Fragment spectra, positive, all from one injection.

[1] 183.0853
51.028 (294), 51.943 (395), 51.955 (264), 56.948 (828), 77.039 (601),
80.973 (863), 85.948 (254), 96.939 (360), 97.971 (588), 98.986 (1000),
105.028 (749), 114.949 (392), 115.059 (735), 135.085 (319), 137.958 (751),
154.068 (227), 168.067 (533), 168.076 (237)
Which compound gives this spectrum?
Fragments with one fitting formula: 77.039 C6H5+. RT = 31.3 min

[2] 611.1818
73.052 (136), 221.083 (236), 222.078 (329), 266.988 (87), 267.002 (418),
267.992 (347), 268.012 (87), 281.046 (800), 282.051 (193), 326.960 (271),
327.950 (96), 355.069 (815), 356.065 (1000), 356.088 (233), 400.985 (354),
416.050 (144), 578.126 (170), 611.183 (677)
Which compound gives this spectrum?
Likely siloxane background ion. RT = 31.3 min

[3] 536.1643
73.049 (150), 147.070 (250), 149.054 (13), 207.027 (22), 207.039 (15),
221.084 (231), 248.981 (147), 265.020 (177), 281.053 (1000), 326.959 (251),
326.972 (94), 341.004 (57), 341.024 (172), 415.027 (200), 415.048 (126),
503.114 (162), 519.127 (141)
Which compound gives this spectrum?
Likely siloxane background ion. RT = 31.4 min

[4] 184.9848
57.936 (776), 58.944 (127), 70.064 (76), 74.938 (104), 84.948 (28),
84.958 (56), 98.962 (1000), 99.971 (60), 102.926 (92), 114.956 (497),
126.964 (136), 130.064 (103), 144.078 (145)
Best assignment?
Likely inorganic or metal-containing ion. RT = 31.4 min

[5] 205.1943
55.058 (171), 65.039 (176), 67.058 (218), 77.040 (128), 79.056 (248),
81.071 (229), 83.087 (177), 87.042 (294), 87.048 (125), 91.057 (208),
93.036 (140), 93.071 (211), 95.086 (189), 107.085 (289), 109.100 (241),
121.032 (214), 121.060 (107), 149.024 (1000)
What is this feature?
The ion is C15H25+. Much of the strong signal is not assigned to this ion. RT = 31.4 min

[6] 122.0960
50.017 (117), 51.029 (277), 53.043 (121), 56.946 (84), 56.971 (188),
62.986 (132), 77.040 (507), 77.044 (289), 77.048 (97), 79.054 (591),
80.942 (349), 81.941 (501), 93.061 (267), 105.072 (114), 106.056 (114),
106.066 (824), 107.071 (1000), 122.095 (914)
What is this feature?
Fragments with one fitting formula: 107.071 C4H11O3+, 106.066 C7H8N+. RT = 31.4 min

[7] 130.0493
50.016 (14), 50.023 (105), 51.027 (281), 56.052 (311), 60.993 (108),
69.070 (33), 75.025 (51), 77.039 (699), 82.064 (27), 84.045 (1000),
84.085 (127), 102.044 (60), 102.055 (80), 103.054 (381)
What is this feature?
The ion is C5H8NO3+. RT = 31.4 min

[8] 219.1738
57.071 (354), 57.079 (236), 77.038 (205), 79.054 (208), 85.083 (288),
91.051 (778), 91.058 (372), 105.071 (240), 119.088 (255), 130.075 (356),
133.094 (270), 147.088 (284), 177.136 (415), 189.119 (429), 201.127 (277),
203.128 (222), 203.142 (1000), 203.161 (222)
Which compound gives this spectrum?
Fragments with one fitting formula: 105.071 C8H9+, 79.054 C6H7+, 77.038 C6H5+, 57.071 C4H9+. RT = 31.4 min

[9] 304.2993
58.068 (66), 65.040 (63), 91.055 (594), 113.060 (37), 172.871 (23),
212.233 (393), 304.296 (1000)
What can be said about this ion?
Fragments with one fitting formula: 91.055 C7H7+. Possible markers: 91.055 (benzyl or tropylium). RT = 31.4 min

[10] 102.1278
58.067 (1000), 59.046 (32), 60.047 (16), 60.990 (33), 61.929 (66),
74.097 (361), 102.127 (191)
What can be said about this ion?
The ion is C6H16N+. A better scan would help confirm this. RT = 31.4 min

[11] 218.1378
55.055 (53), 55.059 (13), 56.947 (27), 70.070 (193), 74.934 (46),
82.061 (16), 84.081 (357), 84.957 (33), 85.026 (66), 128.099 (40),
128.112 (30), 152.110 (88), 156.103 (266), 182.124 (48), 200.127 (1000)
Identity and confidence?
Tentative composition C10H20NO4+. The call may need more than this one scan. RT = 31.4 min.
Peaks:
- 200.127 C10H18NO3+ (H2O lost)
- 156.103 C8H14NO2+ (C2H6O2 lost)
- 84.081 C5H10N+ (C5H10O4 lost)
- 55.055 C4H7+ (C6H13NO4 lost)

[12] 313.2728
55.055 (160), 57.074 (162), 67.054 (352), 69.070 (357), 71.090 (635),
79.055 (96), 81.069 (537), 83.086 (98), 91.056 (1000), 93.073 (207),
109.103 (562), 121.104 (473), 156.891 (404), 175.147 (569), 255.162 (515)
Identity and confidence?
The ion is C19H37O3+. Much of the strong signal is not assigned to this ion. RT = 31.6 min

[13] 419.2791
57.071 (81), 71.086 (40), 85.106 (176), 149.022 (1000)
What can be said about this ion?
Tentative composition C25H39O5+. The call may need more than this one scan. Much of the strong signal is not assigned to this ion. RT = 31.7 min

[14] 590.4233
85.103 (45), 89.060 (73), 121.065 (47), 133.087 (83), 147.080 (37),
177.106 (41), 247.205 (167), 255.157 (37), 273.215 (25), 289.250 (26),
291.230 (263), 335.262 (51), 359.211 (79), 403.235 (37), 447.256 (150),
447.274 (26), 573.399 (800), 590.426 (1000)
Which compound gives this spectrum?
Neutral losses: NH3 to 573.399. Fragments with one fitting formula: 133.087 C6H13O3+, 121.065 C8H9O+, 89.060 C4H9O2+. RT = 31.8 min

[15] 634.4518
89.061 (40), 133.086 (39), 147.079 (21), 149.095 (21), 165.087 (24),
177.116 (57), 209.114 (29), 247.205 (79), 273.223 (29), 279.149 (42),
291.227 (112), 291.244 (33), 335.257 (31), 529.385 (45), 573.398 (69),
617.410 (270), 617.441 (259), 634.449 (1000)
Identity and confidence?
The ion is C33H64NO10+. RT = 31.8 min

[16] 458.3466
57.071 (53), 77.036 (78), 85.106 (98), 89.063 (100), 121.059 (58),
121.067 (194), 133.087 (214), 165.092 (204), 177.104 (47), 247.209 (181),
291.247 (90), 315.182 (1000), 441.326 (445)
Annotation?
Tentative composition C25H48NO6+. The call may need more than this one scan. RT = 31.9 min.
Peaks:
- 315.182 C16H27O6+ (C9H21N lost)
- 165.092 C10H13O2+
- 57.071 C4H9+
Possible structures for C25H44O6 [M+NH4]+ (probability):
- CCCCCCCCCc1ccc(OCCOCCOCCOCCOCCO)cc1: 17%
- not listed: 83%

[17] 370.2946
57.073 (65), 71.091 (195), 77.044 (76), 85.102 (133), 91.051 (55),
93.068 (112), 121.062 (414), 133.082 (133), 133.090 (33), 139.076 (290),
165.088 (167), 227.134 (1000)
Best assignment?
Tentative composition C21H40NO4+. The call may need more than this one scan. Much of the strong signal is not assigned to this ion. RT = 31.9 min

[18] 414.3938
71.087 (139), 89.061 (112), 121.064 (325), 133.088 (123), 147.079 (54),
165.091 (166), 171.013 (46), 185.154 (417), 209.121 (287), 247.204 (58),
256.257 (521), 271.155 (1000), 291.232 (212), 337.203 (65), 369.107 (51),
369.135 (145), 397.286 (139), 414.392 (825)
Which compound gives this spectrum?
Fragments with one fitting formula: 89.061 C4H9O2+, 71.087 C5H11+. RT = 32.0 min

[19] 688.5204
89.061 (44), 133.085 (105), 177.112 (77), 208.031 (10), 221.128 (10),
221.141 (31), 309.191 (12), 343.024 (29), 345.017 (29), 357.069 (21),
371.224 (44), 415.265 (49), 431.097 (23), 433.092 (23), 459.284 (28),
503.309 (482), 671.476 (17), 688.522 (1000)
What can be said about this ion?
Tentative composition C34H74NO12+. The call may need more than this one scan. RT = 32.0 min.
Peaks:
- 688.522 C34H74NO12+ precursor
- 503.309 C22H47O12+ (C12H27N lost)
- 371.224 C23H31O4+
- 177.112 C8H17O4+
- 133.085 C6H13O3+
- 89.061 C4H9O2+
Possible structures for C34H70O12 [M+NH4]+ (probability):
- CCCCCCCCCCCCOCCOCCOCCOCCOCCOCCOCCOCCOCCOCCOCCO: 27%
- not listed: 73%

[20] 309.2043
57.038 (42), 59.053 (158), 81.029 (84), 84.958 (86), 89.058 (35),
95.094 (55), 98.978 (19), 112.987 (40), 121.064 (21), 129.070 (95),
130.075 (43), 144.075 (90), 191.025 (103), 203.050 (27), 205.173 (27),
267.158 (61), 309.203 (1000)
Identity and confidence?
The ion is C16H30NaO4+. This ion alone may not settle the call. RT = 32.0 min

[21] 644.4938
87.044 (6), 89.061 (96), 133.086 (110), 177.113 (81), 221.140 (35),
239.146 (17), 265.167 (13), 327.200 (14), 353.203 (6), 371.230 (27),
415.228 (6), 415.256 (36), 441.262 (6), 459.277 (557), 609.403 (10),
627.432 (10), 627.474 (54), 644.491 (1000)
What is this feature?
Tentatively CCCCCCCCCCCCOCCOCCOCCOCCOCCOCCOCCOCCOCCOCCO or a related isomer (C32H66O11, [M+NH4]+). Class: Organooxygen compounds. RT = 32.1 min.
Peaks:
- 644.491 C32H70NO11+ precursor
- 459.277 C20H43O11+ (C12H27N lost)
- 415.256 C18H39O10+
- 371.230 C16H35O9+
- 177.113 C8H17O4+
- 133.086 C6H13O3+
Possible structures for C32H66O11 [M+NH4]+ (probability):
- CCCCCCCCCCCCOCCOCCOCCOCCOCCOCCOCCOCCOCCOCCO: 35%
- CCCCCCCCCCC(C)OCCOCCOCCOCCOCCOCCOCCOCCOCCOCCO (in silico): 3%
- not listed: 62%

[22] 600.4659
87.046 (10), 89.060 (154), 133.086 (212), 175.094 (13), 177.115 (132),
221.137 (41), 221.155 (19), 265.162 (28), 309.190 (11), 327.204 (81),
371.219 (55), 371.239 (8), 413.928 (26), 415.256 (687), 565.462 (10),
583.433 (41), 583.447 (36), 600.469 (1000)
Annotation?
Tentatively Polidocanol, CCCCCCCCCCCCOCCOCCOCCOCCOCCOCCOCCOCCOCCO or a related isomer (C30H62O10, [M+NH4]+). Class: Organooxygen compounds. RT = 32.1 min.
Peaks:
- 600.469 C30H66NO10+ precursor
- 415.256 C18H39O10+ (C12H27N lost)
- 177.115 C11H15NO+•
- 133.086 C6H13O3+
- 89.060 C4H9O2+
Possible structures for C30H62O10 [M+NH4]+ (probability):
- Polidocanol, CCCCCCCCCCCCOCCOCCOCCOCCOCCOCCOCCOCCOCCO: 70%
- not listed: 30%

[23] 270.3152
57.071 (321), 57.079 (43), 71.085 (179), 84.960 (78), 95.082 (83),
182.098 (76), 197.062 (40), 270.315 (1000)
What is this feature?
Tentative composition C18H40N+. The call may need more than this one scan. RT = 32.1 min.
Peaks:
- 270.315 C18H40N+ precursor
- 71.085 C5H11+ (C13H29N lost)
- 57.071 C4H9+

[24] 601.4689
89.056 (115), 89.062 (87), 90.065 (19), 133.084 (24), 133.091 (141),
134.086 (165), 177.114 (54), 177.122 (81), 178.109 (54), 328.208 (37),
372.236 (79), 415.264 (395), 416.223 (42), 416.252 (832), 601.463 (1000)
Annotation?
Tentative composition C30H66NO10+. What was isolated is the M+1 isotope of that ion. RT = 32.1 min

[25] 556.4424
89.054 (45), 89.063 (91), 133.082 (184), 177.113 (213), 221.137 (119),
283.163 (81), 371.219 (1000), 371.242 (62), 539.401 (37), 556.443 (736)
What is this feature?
The ion is C28H62NO9+. A better scan would help confirm this. RT = 32.1 min

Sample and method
Source given for the study: vinegar
Mass spectrometer: Agilent 5977B,  TripleTOF5600
Material: commercial vinegar
Study: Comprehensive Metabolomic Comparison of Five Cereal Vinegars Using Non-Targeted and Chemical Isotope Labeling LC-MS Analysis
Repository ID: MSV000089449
